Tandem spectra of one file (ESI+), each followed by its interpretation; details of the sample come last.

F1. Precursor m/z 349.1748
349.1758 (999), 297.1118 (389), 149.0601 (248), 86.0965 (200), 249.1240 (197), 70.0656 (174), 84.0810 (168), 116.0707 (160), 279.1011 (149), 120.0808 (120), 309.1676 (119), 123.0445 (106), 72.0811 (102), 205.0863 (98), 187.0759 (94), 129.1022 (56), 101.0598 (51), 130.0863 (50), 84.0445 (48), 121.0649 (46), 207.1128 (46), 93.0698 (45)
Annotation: Best ion formula, uncertain: C18H25N2O5+. A better scan would help confirm this. It comes off at 2.2 min.
Peaks:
  349.1758 C18H25N2O5+ precursor
  309.1676 C17H25O5+
  249.1240 C13H17N2O3+
  207.1128 C11H15N2O2+
  205.0863 C12H13O3+
  187.0759 C12H11O2+
  149.0601 C9H9O2+
  130.0863 C6H12NO2+
  129.1022 C6H13N2O+
  123.0445 C7H7O2+
  121.0649 C8H9O+
  120.0808 C8H10N+
  116.0707 C5H10NO2+
  101.0598 C5H9O2+
  93.0698 C7H9+
  86.0965 C5H12N+
  84.0810 C5H10N+
  84.0445 C4H6NO+
  72.0811 C4H10N+
  70.0656 C4H8N+

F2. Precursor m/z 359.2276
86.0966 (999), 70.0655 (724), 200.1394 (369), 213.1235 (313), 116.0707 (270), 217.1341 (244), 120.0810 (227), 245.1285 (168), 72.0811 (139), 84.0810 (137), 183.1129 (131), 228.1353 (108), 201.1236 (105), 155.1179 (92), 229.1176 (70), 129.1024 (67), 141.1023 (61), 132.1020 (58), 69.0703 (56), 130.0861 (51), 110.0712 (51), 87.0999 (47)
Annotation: Tentatively Asn-Leu-Ile, CCC(C)C(NC(=O)C(CC(C)C)NC(=O)C(N)CC(N)=O)C(=O)O or a related isomer (C16H30N4O5, [M+H]+). Likely class: Polypeptides. It comes off at 2.2 min.
Peaks:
  245.1285 C14H17N2O2+
  229.1176 C10H17N2O4+
  228.1353 C10H18N3O3+
  217.1341 C13H17N2O+
  213.1235 C10H17N2O3+
  201.1236 C9H17N2O3+
  200.1394 C9H18N3O2+
  183.1129 C9H15N2O2+
  155.1179 C8H15N2O+
  141.1023 C7H13N2O+
  132.1020 C6H14NO2+
  130.0861 C6H12NO2+
  129.1024 C6H13N2O+
  120.0810 C8H10N+
  116.0707 C5H10NO2+
  110.0712 C5H8N3+
  86.0966 C5H12N+
  84.0810 C5H10N+
  72.0811 C4H10N+
  70.0655 C4H8N+
  69.0703 C5H9+

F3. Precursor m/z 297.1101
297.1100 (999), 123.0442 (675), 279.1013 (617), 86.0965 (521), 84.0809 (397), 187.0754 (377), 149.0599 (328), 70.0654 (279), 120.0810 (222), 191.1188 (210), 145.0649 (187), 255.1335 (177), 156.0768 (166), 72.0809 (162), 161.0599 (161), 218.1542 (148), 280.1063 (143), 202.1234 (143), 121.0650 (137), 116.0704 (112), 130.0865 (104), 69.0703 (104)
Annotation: C13H17N2O6+; most likely C13H16N2O6 as [M+H]+. No structure assigned. A better scan would help confirm this. It comes off at 2.2 min.
Peaks:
  297.1100 C13H17N2O6+ precursor
  191.1188 C11H15N2O+
  187.0754 C12H11O2+
  161.0599 C10H9O2+
  149.0599 C9H9O2+
  145.0649 C10H9O+
  130.0865 C6H12NO2+
  123.0442 C7H7O2+
  121.0650 C8H9O+
  120.0810 C8H10N+
  116.0704 C5H10NO2+
  86.0965 C5H12N+
  84.0809 C5H10N+
  72.0809 C4H10N+
  70.0654 C4H8N+
  69.0703 C5H9+

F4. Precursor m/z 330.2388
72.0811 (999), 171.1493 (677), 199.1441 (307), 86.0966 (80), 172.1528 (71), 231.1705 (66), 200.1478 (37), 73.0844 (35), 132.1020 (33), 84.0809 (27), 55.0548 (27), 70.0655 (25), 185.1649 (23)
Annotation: C16H32N3O4+; most likely C16H31N3O4 as [M+H]+. No structure assigned. It comes off at 2.1 min.
Peaks:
  231.1705 C11H23N2O3+
  199.1441 C10H19N2O2+
  171.1493 C9H19N2O+
  86.0966 C5H12N+
  72.0811 C4H10N+
Possible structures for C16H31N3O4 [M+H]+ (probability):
  Val-Val-Leu, CC(C)CC(NC(=O)C(NC(=O)C(N)C(C)C)C(C)C)C(=O)O (0.29)
  Val-Val-Ile, CCC(C)C(NC(=O)C(NC(=O)C(N)C(C)C)C(C)C)C(=O)O (0.18)
  something else (0.53)

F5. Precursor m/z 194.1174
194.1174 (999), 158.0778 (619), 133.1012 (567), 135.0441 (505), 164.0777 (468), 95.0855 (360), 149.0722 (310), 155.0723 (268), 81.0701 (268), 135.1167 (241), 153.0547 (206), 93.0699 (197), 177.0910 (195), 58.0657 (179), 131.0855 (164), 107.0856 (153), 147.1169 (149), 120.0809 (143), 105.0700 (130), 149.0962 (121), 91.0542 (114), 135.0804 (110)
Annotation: Ion formula C11H16NO2+; adduct and structure open. It comes off at 2.1 min.
Peaks:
  194.1174 C11H16NO2+ precursor
  177.0910 C11H13O2+
  149.0962 C10H13O+
  135.1167 C10H15+
  135.0804 C9H11O+
  135.0441 C8H7O2+
  131.0855 C10H11+
  120.0809 C8H10N+
  107.0856 C8H11+
  105.0700 C8H9+
  95.0855 C7H11+
  93.0699 C7H9+
  91.0542 C7H7+
  81.0701 C6H9+
  58.0657 C3H8N+

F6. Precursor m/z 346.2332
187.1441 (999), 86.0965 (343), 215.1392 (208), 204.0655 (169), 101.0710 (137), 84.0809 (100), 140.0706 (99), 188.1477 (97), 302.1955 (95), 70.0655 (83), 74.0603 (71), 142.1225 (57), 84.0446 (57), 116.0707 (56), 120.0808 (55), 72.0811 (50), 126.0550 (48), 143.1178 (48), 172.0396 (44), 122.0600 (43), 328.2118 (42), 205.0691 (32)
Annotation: Tentatively Thr-Leu-Ile, CCC(C)C(NC(=O)C(CC(C)C)NC(=O)C(N)C(C)O)C(=O)O or a related isomer (C16H31N3O5, [M+H]+). Likely class: Polypeptides. It comes off at 2.1 min.
Peaks:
  302.1955 C15H28NO5+
  215.1392 C10H19N2O3+
  187.1441 C9H19N2O2+
  172.0396 C10H6NO2+
  143.1178 C7H15N2O+
  142.1225 C8H16NO+
  140.0706 C7H10NO2+
  126.0550 C6H8NO2+
  122.0600 C7H8NO+
  120.0808 C8H10N+
  116.0707 C5H10NO2+
  101.0710 C4H9N2O+
  86.0965 C5H12N+
  84.0809 C5H10N+
  84.0446 C4H6NO+
  74.0603 C3H8NO+
  72.0811 C4H10N+
  70.0655 C4H8N+
Possible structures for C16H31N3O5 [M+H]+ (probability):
  Thr-Ile-Ile, CCC(C)C(NC(=O)C(NC(=O)C(N)C(C)O)C(C)CC)C(=O)O (0.18)
  Thr-Leu-Ile, CCC(C)C(NC(=O)C(CC(C)C)NC(=O)C(N)C(C)O)C(=O)O (0.05)
  Thr-Ile-Leu, CCC(C)C(NC(=O)C(N)C(C)O)C(=O)NC(CC(C)C)C(=O)O (0.04)
  something else (0.73)

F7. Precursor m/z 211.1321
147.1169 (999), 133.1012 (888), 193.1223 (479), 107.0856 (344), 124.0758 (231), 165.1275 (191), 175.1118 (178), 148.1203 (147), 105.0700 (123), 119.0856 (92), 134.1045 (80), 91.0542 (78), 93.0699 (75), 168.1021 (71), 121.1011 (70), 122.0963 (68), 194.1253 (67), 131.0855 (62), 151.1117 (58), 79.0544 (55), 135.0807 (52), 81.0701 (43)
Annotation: A weak lead: FA 12:3;O, C12H18O3, [M+H]+. It comes off at 2.2 min.
Peaks:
  193.1223 C12H17O2+
  175.1118 C12H15O+
  165.1275 C11H17O+
  151.1117 C10H15O+
  147.1169 C11H15+
  135.0807 C9H11O+
  131.0855 C10H11+
  119.0856 C9H11+
  107.0856 C8H11+
  105.0700 C8H9+
  93.0699 C7H9+
  91.0542 C7H7+
  81.0701 C6H9+
  79.0544 C6H7+

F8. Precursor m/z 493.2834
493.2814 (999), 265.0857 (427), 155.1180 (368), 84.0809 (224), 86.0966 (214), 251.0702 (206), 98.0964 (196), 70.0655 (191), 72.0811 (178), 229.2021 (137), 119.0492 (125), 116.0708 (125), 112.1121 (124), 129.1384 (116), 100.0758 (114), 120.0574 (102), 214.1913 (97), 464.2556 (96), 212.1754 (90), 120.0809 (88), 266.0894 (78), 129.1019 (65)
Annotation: Tentatively O=C1C2c3cc(ccc3OC2c2ccc(O)cc2)C2CC(O)=NCCCN1CCCCNCCCN2 or a related isomer (C28H36N4O4, [M+H]+). It comes off at 2.1 min.
Peaks:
  493.2814 C28H37N4O4+ precursor
  464.2556 C27H34N3O4+
  265.0857 C17H13O3+
  251.0702 C16H11O3+
  229.2021 C11H25N4O+
  214.1913 C11H24N3O+
  212.1754 C11H22N3O+
  155.1180 C8H15N2O+
  129.1384 C7H17N2+
  129.1019 C6H13N2O+
  120.0809 C8H10N+
  120.0574 C8H8O+•
  119.0492 C8H7O+
  116.0708 C5H10NO2+
  112.1121 C7H14N+
  100.0758 C5H10NO+
  98.0964 C6H12N+
  86.0966 C5H12N+
  84.0809 C5H10N+
  72.0811 C4H10N+
  70.0655 C4H8N+
Possible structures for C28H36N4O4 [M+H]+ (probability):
  O=C1C2c3cc(ccc3OC2c2ccc(O)cc2)C2CC(O)=NCCCN1CCCCNCCCN2 (0.37)
  O=C1CC2NCCCNCCCCN(CCCN1)C(=O)C=Cc1ccc(O)c(c1)Oc1ccc2cc1 (0.06)
  O=C1CC2NCCCCNCCCN(CCCN1)C(=O)C1c3cc2ccc3OC1c1ccc(O)cc1 (0.04)
  O=C1CC2NCCCNCCCCN(CCCN1)C(=O)C1c3c(cccc32)OC1c1ccc(O)cc1 (0.04)
  something else (0.49)

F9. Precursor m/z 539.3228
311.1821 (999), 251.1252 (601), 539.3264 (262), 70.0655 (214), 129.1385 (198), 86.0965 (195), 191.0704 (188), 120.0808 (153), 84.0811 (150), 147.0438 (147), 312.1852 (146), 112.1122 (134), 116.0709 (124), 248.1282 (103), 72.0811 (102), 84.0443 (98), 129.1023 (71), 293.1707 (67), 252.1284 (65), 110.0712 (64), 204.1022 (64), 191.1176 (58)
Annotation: C30H43N4O5+; most likely C30H42N4O5 as [M+H]+. No structure assigned. A better scan would help confirm this. It comes off at 2.2 min.
Peaks:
  539.3264 C30H43N4O5+ precursor
  311.1821 C15H25N3O4+•
  251.1252 C12H17N3O3+•
  248.1282 C14H18NO3+
  204.1022 C12H14NO2+
  191.1176 C11H15N2O+
  191.0704 C11H11O3+
  147.0438 C9H7O2+
  129.1385 C7H17N2+
  129.1023 C6H13N2O+
  120.0808 C8H10N+
  116.0709 C5H10NO2+
  112.1122 C7H14N+
  110.0712 C5H8N3+
  86.0965 C5H12N+
  84.0811 C5H10N+
  84.0443 C4H6NO+
  72.0811 C4H10N+
  70.0655 C4H8N+

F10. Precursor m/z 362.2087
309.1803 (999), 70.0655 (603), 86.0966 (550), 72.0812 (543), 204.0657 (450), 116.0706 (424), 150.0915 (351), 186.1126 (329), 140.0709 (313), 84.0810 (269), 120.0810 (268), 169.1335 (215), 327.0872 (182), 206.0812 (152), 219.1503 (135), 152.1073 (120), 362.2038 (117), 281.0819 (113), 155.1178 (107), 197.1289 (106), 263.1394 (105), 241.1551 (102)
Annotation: C16H32N3O4S+; most likely C16H31N3O4S as [M+H]+. No structure assigned. A better scan would help confirm this. It comes off at 2.2 min.
Peaks:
  241.1551 C12H21N2O3+
  219.1503 C13H19N2O+
  197.1289 C10H17N2O2+
  186.1126 C9H16NO3+
  169.1335 C9H17N2O+
  155.1178 C8H15N2O+
  152.1073 C9H14NO+
  150.0915 C9H12NO+
  140.0709 C7H10NO2+
  120.0810 C8H10N+
  116.0706 C5H10NO2+
  86.0966 C5H12N+
  84.0810 C5H10N+
  72.0812 C4H10N+
  70.0655 C4H8N+
Possible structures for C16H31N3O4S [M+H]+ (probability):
  Met-Ile-Val, CCC(C)C(NC(=O)C(N)CCSC)C(=O)NC(C(=O)O)C(C)C (0.08)
  Met-Leu-Val, CSCCC(N)C(=O)NC(CC(C)C)C(=O)NC(C(=O)O)C(C)C (0.07)
  something else (0.85)

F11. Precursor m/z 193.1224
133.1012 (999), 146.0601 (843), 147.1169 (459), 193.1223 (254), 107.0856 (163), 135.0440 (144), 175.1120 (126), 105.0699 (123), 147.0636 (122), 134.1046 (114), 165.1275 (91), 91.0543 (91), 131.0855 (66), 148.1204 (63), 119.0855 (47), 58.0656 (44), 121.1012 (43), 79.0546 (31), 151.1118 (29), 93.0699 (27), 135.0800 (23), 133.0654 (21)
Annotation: Likely Jasmonic acid, CCC=CCC1C(=O)CCC1CC(=O)O (C12H18O3, [M+H-H2O]+). It comes off at 2.2 min.
Peaks:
  193.1223 C12H17O2+ precursor
  175.1120 C12H15O+
  165.1275 C11H17O+
  147.1169 C11H15+
  135.0440 C8H7O2+
  131.0855 C10H11+
  119.0855 C9H11+
  107.0856 C8H11+
  105.0699 C8H9+
  91.0543 C7H7+
Possible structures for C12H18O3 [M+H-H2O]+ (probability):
  Jasmonic acid, CCC=CCC1C(=O)CCC1CC(=O)O (0.73)
  something else (0.27)

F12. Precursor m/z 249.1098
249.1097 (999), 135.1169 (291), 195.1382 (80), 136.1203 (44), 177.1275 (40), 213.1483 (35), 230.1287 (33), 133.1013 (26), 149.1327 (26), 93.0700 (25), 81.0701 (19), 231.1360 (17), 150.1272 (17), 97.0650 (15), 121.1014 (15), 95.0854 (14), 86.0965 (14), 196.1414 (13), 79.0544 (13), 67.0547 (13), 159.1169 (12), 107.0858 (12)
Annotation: C12H18NaO4+; most likely C12H18O4 as [M+Na]+. No structure assigned. It comes off at 2.2 min.
Peaks:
  249.1097 C12H18NaO4+ precursor
  135.1169 C10H15+
  107.0858 C8H11+
  97.0650 C6H9O+
  95.0854 C7H11+
  93.0700 C7H9+
  81.0701 C6H9+
  79.0544 C6H7+
  67.0547 C5H7+

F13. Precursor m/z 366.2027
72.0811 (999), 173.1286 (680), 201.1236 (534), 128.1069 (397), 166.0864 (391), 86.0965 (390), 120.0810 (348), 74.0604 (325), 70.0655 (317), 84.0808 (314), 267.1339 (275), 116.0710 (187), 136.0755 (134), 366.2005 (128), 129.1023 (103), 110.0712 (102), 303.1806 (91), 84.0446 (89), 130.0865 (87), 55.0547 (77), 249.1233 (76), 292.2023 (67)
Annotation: Tentatively Thr-Val-Phe, CC(C)C(NC(=O)C(N)C(C)O)C(=O)NC(Cc1ccccc1)C(=O)O or a related isomer (C18H27N3O5, [M+H]+). Likely class: Polypeptides. It comes off at 2.1 min.
Peaks:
  366.2005 C18H28N3O5+ precursor
  292.2023 C16H26N3O2+
  267.1339 C13H19N2O4+
  249.1233 C13H17N2O3+
  201.1236 C9H17N2O3+
  173.1286 C8H17N2O2+
  166.0864 C9H12NO2+
  136.0755 C8H10NO+
  130.0865 C6H12NO2+
  129.1023 C6H13N2O+
  128.1069 C7H14NO+
  120.0810 C8H10N+
  116.0710 C5H10NO2+
  110.0712 C5H8N3+
  86.0965 C5H12N+
  84.0808 C5H10N+
  84.0446 C4H6NO+
  74.0604 C3H8NO+
  72.0811 C4H10N+
  70.0655 C4H8N+
  55.0547 C4H7+
Possible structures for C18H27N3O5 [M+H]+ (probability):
  Val-Thr-Phe, CC(C)C(N)C(=O)NC(C(=O)NC(Cc1ccccc1)C(=O)O)C(C)O (0.26)
  Thr-Val-Phe, CC(C)C(NC(=O)C(N)C(C)O)C(=O)NC(Cc1ccccc1)C(=O)O (0.08)
  something else (0.66)

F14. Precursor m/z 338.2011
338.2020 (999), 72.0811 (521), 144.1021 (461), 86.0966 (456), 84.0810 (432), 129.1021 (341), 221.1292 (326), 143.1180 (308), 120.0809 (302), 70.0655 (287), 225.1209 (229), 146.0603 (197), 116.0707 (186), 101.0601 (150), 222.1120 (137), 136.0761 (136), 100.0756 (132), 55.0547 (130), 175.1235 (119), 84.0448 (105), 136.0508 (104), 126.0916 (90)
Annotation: Fragments with one fitting formula: 136.0761 C8H10NO+, 120.0809 C8H10N+, 116.0707 C5H10NO2+, 101.0601 C5H9O2+, 86.0966 C5H12N+, 84.0810 C5H10N+, 84.0448 C4H6NO+, 72.0811 C4H10N+, 70.0655 C4H8N+, 55.0547 C4H7+. Possible markers: 136.0761 (tyrosine immonium), 120.0809 (phenylalanine immonium), 86.0966 (leucine or isoleucine immonium). It comes off at 2.2 min.

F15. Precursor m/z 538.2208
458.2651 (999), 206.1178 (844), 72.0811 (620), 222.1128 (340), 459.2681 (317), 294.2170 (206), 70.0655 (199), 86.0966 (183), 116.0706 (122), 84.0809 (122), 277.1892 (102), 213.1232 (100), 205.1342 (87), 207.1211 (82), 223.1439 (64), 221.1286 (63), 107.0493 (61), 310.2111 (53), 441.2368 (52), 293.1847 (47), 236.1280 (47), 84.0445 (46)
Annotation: C25H36N3O8S+; most likely C25H35N3O8S as [M+H]+. No structure assigned. A better scan would help confirm this. It comes off at 2.1 min.
Peaks:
  458.2651 C25H36N3O5+
  441.2368 C25H33N2O5+
  310.2111 C16H28N3O3+
  294.2170 C16H28N3O2+
  293.1847 C16H25N2O3+
  236.1280 C13H18NO3+
  223.1439 C12H19N2O2+
  222.1128 C12H16NO3+
  221.1286 C12H17N2O2+
  213.1232 C10H17N2O3+
  206.1178 C12H16NO2+
  205.1342 C12H17N2O+
  116.0706 C5H10NO2+
  107.0493 C7H7O+
  86.0966 C5H12N+
  84.0809 C5H10N+
  84.0445 C4H6NO+
  72.0811 C4H10N+
  70.0655 C4H8N+

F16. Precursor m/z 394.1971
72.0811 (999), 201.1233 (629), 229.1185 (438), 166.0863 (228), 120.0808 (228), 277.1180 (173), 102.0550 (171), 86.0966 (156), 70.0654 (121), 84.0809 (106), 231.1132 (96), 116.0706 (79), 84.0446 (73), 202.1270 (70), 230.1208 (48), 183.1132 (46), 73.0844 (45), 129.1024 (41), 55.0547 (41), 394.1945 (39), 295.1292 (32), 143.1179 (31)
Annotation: [M+H]+ of C19H27N3O6; probably Val-Glu-Phe, CC(C)C(N)C(=O)NC(CCC(=O)O)C(=O)NC(Cc1ccccc1)C(=O)O or a near isomer. It comes off at 2.1 min.
Peaks:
  394.1945 C19H28N3O6+ precursor
  277.1180 C14H17N2O4+
  231.1132 C13H15N2O2+
  229.1185 C10H17N2O4+
  201.1233 C9H17N2O3+
  183.1132 C9H15N2O2+
  166.0863 C9H12NO2+
  129.1024 C6H13N2O+
  120.0808 C8H10N+
  116.0706 C5H10NO2+
  102.0550 C4H8NO2+
  86.0966 C5H12N+
  84.0809 C5H10N+
  84.0446 C4H6NO+
  72.0811 C4H10N+
  70.0654 C4H8N+
  55.0547 C4H7+
Possible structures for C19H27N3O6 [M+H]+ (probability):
  Val-Glu-Phe, CC(C)C(N)C(=O)NC(CCC(=O)O)C(=O)NC(Cc1ccccc1)C(=O)O (0.70)
  something else (0.30)

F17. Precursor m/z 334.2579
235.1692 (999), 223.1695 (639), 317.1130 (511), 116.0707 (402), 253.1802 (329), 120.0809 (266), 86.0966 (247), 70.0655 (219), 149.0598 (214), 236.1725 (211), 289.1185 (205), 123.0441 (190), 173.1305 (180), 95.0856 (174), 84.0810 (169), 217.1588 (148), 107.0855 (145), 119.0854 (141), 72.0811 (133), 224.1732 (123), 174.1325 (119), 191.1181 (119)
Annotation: Best ion formula, uncertain: C17H36NO5+. It comes off at 2.1 min.
Peaks:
  253.1802 C15H25O3+
  235.1692 C15H23O2+
  223.1695 C14H23O2+
  217.1588 C15H21O+
  149.0598 C9H9O2+
  123.0441 C7H7O2+
  119.0854 C9H11+
  107.0855 C8H11+
  95.0856 C7H11+

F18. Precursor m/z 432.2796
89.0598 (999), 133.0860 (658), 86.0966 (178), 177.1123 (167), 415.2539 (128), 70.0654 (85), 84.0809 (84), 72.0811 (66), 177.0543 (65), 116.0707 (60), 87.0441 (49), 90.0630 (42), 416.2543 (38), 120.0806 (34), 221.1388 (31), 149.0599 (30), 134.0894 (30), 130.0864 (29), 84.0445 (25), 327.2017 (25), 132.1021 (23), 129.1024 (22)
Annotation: Likely Nonaethylene glycol, OCCOCCOCCOCCOCCOCCOCCOCCOCCO (C18H38O10, [M+NH4]+). Likely class: Organooxygen compounds. It comes off at 2.1 min.
Peaks:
  415.2539 C18H39O10+
  177.1123 C8H17O4+ from *CCOCCOCCOCCO
  177.0543 C10H9O3+
  89.0598 C4H9O2+ from *CCOCCO
  87.0441 C4H7O2+
Possible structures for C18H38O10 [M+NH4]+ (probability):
  Nonaethylene glycol, OCCOCCOCCOCCOCCOCCOCCOCCOCCO (0.83)
  something else (0.17)

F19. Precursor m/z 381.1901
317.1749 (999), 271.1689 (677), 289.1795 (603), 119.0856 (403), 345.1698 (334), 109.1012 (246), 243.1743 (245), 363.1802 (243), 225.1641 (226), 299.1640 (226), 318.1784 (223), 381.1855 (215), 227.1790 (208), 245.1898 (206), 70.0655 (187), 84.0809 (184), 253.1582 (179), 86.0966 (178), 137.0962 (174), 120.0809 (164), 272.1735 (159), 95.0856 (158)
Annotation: Mass differences fit H2O to 363.1802, 2 H2O to 345.1698, CH2O2 + H2O to 317.1749. Fragments with one fitting formula: 120.0809 C8H10N+, 119.0856 C9H11+, 109.1012 C8H13+, 95.0856 C7H11+, 86.0966 C5H12N+, 84.0809 C5H10N+, 70.0655 C4H8N+. Possible markers: 120.0809 (phenylalanine immonium), 86.0966 (leucine or isoleucine immonium), 84.0809 (lysine or pipecolate immonium). It comes off at 2.2 min.

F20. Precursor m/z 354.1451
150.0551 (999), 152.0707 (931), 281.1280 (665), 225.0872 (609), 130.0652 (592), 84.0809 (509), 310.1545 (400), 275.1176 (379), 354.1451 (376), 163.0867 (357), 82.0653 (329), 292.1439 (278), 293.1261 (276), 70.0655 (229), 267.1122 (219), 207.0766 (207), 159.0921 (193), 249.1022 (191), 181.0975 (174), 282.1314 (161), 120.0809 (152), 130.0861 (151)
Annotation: [M+H]+ of C19H19N3O4; best candidate, uncertain: Cc1ncc(CO)c(C2NC(C(=O)O)Cc3c2[nH]c2ccccc32)c1O. It comes off at 2.1 min.
Peaks:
  354.1451 C19H20N3O4+ precursor
  310.1545 C18H20N3O2+
  292.1439 C18H18N3O+
  281.1280 C17H17N2O2+
  275.1176 C18H15N2O+
  267.1122 C16H15N2O2+
  249.1022 C16H13N2O+
  225.0872 C10H13N2O4+
  207.0766 C10H11N2O3+
  181.0975 C9H13N2O2+
  163.0867 C9H11N2O+
  159.0921 C10H11N2+
  152.0707 C8H10NO2+
  150.0551 C8H8NO2+
  130.0861 C6H12NO2+
  130.0652 C9H8N+
  120.0809 C8H10N+
  84.0809 C5H10N+
  82.0653 C5H8N+
  70.0655 C4H8N+
Possible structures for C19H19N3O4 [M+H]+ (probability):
  Cc1ncc(CO)c(C2NC(C(=O)O)Cc3c2[nH]c2ccccc32)c1O (0.53)
  something else (0.47)

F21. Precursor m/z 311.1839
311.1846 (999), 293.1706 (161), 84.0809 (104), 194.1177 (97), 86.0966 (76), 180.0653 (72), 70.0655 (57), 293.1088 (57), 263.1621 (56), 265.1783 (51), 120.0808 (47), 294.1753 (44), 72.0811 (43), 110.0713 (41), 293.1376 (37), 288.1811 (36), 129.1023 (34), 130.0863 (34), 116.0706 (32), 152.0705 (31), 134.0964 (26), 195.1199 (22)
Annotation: Mass differences fit CH2O2 to 265.1783. Fragments with one fitting formula: 134.0964 C9H12N+, 120.0808 C8H10N+, 116.0706 C5H10NO2+, 86.0966 C5H12N+, 84.0809 C5H10N+, 72.0811 C4H10N+, 70.0655 C4H8N+. Possible markers: 120.0808 (phenylalanine immonium), 86.0966 (leucine or isoleucine immonium), 84.0809 (lysine or pipecolate immonium). It comes off at 2.1 min.

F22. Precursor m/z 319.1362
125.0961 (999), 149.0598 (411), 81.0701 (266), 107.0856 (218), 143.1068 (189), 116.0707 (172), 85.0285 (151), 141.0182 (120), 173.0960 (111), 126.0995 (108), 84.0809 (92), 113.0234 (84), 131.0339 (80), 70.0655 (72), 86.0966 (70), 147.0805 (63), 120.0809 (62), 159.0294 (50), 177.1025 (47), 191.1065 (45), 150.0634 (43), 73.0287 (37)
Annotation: Best ion formula, uncertain: C14H23O8+. A better scan would help confirm this. It comes off at 2.1 min.
Peaks:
  191.1065 C12H15O2+
  173.0960 C12H13O+
  159.0294 C6H7O5+
  149.0598 C9H9O2+
  147.0805 C10H11O+
  143.1068 C8H15O2+
  141.0182 C6H5O4+
  131.0339 C5H7O4+
  125.0961 C8H13O+
  113.0234 C5H5O3+
  107.0856 C8H11+
  85.0285 C4H5O2+
  81.0701 C6H9+

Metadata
Species: Mus musculus
Acquired on: Q Exactive
Study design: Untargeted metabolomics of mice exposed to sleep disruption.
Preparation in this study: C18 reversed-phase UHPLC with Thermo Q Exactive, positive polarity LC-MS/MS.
Treatment: sleep disruption (group not specified)
Strain: C57BL/6N
Method: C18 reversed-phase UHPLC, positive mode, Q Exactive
Title: ONR MouseStudy
Accession: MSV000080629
